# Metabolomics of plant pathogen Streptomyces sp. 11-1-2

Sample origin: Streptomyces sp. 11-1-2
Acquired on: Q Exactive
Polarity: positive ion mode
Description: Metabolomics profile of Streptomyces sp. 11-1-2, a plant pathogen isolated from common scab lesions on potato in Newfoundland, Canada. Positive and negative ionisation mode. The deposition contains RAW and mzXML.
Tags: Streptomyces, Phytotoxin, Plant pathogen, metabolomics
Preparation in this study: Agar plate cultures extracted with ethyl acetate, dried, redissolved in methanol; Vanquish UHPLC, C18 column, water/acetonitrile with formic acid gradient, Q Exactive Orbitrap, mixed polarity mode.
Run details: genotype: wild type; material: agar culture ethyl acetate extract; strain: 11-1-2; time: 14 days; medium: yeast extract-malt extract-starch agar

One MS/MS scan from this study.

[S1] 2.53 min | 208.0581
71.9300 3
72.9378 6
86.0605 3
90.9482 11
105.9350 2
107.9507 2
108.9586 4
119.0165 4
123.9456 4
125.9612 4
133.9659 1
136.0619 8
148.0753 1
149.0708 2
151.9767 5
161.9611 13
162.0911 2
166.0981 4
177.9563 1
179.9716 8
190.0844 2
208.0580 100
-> Ion formula probably C8H11NNaO4+. Another ion of the same compound would help confirm this.
